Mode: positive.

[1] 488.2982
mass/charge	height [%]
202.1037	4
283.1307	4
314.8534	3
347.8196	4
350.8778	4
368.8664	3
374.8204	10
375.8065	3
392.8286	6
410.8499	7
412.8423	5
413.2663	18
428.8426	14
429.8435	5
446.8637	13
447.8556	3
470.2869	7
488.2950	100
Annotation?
Tentative composition C26H43NNaO6+. Eluted at 2.6 min.

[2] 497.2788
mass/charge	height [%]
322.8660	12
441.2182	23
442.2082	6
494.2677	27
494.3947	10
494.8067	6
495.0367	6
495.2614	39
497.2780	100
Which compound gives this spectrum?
Tentative composition C28H43NaO4P+. This ion alone may not settle the call. Eluted at 4.5 min.

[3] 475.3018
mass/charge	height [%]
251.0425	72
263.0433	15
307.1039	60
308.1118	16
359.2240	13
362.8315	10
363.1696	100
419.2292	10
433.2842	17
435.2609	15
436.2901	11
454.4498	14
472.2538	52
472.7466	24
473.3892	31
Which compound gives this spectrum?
The ion is C28H44O4P+. This scan alone may not settle the call. Eluted at 4.6 min.

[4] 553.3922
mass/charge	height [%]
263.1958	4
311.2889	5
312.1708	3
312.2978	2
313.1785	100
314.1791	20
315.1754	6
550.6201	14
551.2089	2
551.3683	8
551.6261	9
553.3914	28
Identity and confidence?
Tentative composition C30H58NaO5S+. Eluted at 5.9 min.
Structure candidates for C30H58O5S [M+Na]+, most likely first: Didodecyl 3,3'-sulphinylbispropionate, CCCCCCCCCCCCOC(=O)CC[S+]([O-])CCC(=O)OCCCCCCCCCCCC (37%); something else (63%)
Fragment ions: 313.1785 C15H30NaO3S+; 553.3914 precursor

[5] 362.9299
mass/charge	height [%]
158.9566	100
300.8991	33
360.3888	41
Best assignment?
Likely inorganic or metal-containing ion. This scan alone may not settle the call. Eluted at 5.9 min.

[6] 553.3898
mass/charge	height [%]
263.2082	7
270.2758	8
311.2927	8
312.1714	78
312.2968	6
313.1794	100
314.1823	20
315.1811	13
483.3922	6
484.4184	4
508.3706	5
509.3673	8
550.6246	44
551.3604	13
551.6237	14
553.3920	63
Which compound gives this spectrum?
Tentative composition C30H58NaO5S+. This scan alone may not settle the call. Eluted at 6.0 min.
Structure candidates for C30H58O5S [M+Na]+, most likely first: Didodecyl 3,3'-sulphinylbispropionate, CCCCCCCCCCCCOC(=O)CC[S+]([O-])CCC(=O)OCCCCCCCCCCCC (12%); CCCCCCCCCCCCC(C(=O)OC)S(=O)C(CCCCCCCCCCCC)C(=O)OC (in silico) (4%); something else (84%)
Fragment ions: 311.2927 C20H39O2+; 313.1794 C15H30NaO3S+; 483.3922 C29H55O3S+; 553.3920 precursor

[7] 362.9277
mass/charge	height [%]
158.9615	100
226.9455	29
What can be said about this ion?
Likely inorganic or metal-containing ion. This scan alone may not settle the call. Eluted at 6.2 min.

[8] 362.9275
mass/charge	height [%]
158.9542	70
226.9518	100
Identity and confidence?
Likely inorganic or metal-containing ion. This scan alone may not settle the call. Eluted at 6.7 min.

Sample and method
Species named by the depositors: Multiple
MS platform: micrOTOF-Q II
Preparation in this study: Ethyl acetate extracts of isolate cultures; LC-MS on micrOTOF-Q II.
Sample metadata: extract: ethyl acetate; strain: isolate 201
